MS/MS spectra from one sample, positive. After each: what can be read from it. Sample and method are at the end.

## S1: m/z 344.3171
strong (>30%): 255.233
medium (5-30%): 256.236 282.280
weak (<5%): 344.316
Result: Tentative composition C20H42NO3+. Retention 451 s.
Peak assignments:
  344.316: C20H42NO3+ (precursor)
  282.280: C18H36NO+
  255.233: C16H31O2+

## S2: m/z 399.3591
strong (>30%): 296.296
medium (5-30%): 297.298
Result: Likely pendecamaine, CCCCCCCCCCCCCCCC(=O)NCCC[N+](C)(C)CC(=O)[O-] or a close isomer (C23H46N2O3, [M+H]+). Retention 459 s.
Peak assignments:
  296.296: C19H38NO+
Ranked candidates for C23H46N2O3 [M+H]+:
  pendecamaine, CCCCCCCCCCCCCCCC(=O)NCCC[N+](C)(C)CC(=O)[O-]: 0.80
  none of these: 0.20

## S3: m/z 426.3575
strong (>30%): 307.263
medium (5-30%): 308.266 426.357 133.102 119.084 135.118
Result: Tentative composition C25H48NO4+. Retention 468 s.
Peak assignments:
  426.357: C25H48NO4+ (precursor)
  307.263: C20H35O2+
  135.118: C10H15+
  133.102: C10H13+
  119.084: C9H11+
Ranked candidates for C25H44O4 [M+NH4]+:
  CCC1C(O)C2C3CCC(C(C)CCO)C3(C)CC(O)C2C2(C)CCC(O)CC12: 0.11
  none of these: 0.89

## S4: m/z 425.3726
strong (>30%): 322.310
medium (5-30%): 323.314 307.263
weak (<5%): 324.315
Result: [M+H]+ of C25H48N2O3; a weak lead is CCCCCCCCC=CCCCCCCCC(=O)NCCC[N+](C)(C)CC(=O)[O-] or something close to it. Retention 471 s.
Peak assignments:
  322.310: C21H40NO+
  307.263: C20H35O2+
Ranked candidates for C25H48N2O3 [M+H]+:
  CCCCCCCCC=CCCCCCCCC(=O)NCCC[N+](C)(C)CC(=O)[O-]: 0.69
  none of these: 0.31

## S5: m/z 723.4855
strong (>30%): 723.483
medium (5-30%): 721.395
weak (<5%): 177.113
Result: Tentative composition C35H72NaO13+. This ion alone may not settle the call. Retention 482 s.

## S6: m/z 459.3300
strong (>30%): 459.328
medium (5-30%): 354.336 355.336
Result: Tentative composition C25H47O7+. This ion alone may not settle the call. Retention 487 s.

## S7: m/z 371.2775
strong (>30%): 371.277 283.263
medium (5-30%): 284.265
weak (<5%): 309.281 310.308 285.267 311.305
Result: Tentative formulas, best first: C21H39O5+ 0.22. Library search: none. Retention 489 s.

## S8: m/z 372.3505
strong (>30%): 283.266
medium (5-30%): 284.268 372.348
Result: [M]+ of C22H46NO3; a weak lead is 2-hexadecanoyloxyethyl-(2-hydroxyethyl)-dimethylazanium, CCCCCCCCCCCCCCCC(=O)OCC[N+](C)(C)CCO or something close to it. Retention 492 s.
Peak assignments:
  372.348: C22H46NO3+ (precursor)
  283.266: C18H35O2+
Ranked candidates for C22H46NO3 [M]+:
  2-hexadecanoyloxyethyl-(2-hydroxyethyl)-dimethylazanium, CCCCCCCCCCCCCCCC(=O)OCC[N+](C)(C)CCO: 0.63
  none of these: 0.37

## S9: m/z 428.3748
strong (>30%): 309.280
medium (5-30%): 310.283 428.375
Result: [M]+ of C25H50NO4; a weak lead is CCCCCCCCC=CCCCCCCCC(=O)OCC[N+](C)(CCO)CCO or something close to it. Retention 493 s.
Peak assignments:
  428.375: C25H50NO4+ (precursor)
  309.280: C20H37O2+
Ranked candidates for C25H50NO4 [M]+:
  CCCCCCCCC=CCCCCCCCC(=O)OCC[N+](C)(CCO)CCO: 0.59
  none of these: 0.41

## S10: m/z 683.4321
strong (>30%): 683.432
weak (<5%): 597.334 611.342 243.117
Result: Tentative composition C37H63O11+. A better scan would help confirm this. Retention 497 s.
Peak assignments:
  683.432: C37H63O11+ (precursor)
  611.342: C32H51O11+
  243.117: C19H15+

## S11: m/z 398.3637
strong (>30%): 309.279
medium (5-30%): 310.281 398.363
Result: [M]+ of C24H48NO3; a weak lead is CCCCCCCCC=CCCCCCCCC(=O)OCC[N+](C)(C)CCO or something close to it. Likely class: Fatty Acyls. Retention 508 s.
Peak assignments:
  398.363: C24H48NO3+ (precursor)
  309.279: C20H37O2+
Ranked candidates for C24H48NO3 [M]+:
  CCCCCCCCC=CCCCCCCCC(=O)OCC[N+](C)(C)CCO: 0.58
  none of these: 0.42

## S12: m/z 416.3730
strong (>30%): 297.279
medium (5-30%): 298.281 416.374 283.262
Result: Tentative composition C24H50NO4+. Retention 508 s.
Peak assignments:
  416.374: C24H50NO4+ (precursor)
  297.279: C19H37O2+
  283.262: C18H35O2+
Ranked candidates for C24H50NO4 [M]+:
  CCCCCCCCCCCCCCCCC(=O)OCC[N+](C)(CCO)CCO (in silico): 0.11
  none of these: 0.89

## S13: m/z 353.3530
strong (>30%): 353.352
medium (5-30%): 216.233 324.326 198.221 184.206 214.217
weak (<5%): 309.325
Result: Tentative composition C22H45N2O+. A better scan would help confirm this. Retention 508 s.
Peak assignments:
  353.352: C22H45N2O+ (precursor)
  324.326: C21H42NO+
  309.325: C20H41N2+
  216.233: C13H30NO+
  214.217: C13H28NO+
  198.221: C13H28N+
  184.206: C12H26N+

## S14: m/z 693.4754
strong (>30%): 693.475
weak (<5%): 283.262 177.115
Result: C34H70NaO12+; most likely C34H70O12 as [M+Na]+. No structure assigned. This ion alone may not settle the call. Retention 509 s.
Peak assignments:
  693.475: C34H70NaO12+ (precursor)
  283.262: C18H35O2+

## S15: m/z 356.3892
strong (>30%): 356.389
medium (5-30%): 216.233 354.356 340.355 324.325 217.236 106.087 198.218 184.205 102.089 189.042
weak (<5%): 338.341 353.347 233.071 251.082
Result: [M]+ of C23H50NO; a weak lead is didecyl-(2-hydroxyethyl)-methylazanium, CCCCCCCCCC[N+](C)(CCO)CCCCCCCCCC or something close to it. Retention 509 s.

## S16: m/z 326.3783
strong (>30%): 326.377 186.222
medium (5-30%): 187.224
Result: Didecyl-dimethylammonium, CCCCCCCCCC[N+](C)(C)CCCCCCCCCC or a close isomer (C22H48N, [M]+). Likely class: Organonitrogen compounds. Retention 522 s.
Peak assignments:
  326.377: C22H48N+ (precursor)
  186.222: C12H28N+
Ranked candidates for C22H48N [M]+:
  Didecyl-dimethylammonium, CCCCCCCCCC[N+](C)(C)CCCCCCCCCC: 0.96
  none of these: 0.04

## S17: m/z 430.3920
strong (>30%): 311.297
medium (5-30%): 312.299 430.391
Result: [M]+ of C25H52NO4; a weak lead is bis(2-hydroxyethyl)-methyl-(2-octadecanoyloxyethyl)azanium, CCCCCCCCCCCCCCCCCC(=O)OCC[N+](C)(CCO)CCO or something close to it. Retention 524 s.
Peak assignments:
  430.391: C25H52NO4+ (precursor)
  311.297: C20H39O2+
Ranked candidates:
  bis(2-hydroxyethyl)-methyl-(2-octadecanoyloxyethyl)azanium, CCCCCCCCCCCCCCCCCC(=O)OCC[N+](C)(CCO)CCO as [M]+: 0.62
  2-(2-prop-2-enoxyethoxy)ethyl octadecanoate, C=CCOCCOCCOC(=O)CCCCCCCCCCCCCCCCC as [M+NH4]+: 0.04
  2-[2-[2-(methylamino)ethoxy]ethoxy]ethyl octadecanoate, CCCCCCCCCCCCCCCCCC(=O)OCCOCCOCCNC as [M+H]+: 0.03
  none of these: 0.31

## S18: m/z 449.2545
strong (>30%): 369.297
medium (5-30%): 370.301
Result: Tentative composition C20H42NaO7S+. Retention 531 s.
Peak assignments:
  369.297: C20H42NaO4+
Ranked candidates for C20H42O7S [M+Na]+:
  2-[2-(2-tetradecoxyethoxy)ethoxy]ethyl hydrogen sulfate, CCCCCCCCCCCCCCOCCOCCOCCOS(=O)(=O)O: 0.22
  none of these: 0.78

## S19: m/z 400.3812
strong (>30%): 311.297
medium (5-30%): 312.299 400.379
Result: [M]+ of C24H50NO3; a weak lead is 2-hydroxyethyl-dimethyl-(2-octadecanoyloxyethyl)azanium, CCCCCCCCCCCCCCCCCC(=O)OCC[N+](C)(C)CCO or something close to it. Retention 539 s.
Peak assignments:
  400.379: C24H50NO3+ (precursor)
  311.297: C20H39O2+
Ranked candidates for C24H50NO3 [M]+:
  2-hydroxyethyl-dimethyl-(2-octadecanoyloxyethyl)azanium, CCCCCCCCCCCCCCCCCC(=O)OCC[N+](C)(C)CCO: 0.59
  none of these: 0.41

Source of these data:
Source given for the study: Homo sapiens
Acquired on: maXis
Health: no asthma
Material: child mattress dust
Data set: Mattress Dust
Accession: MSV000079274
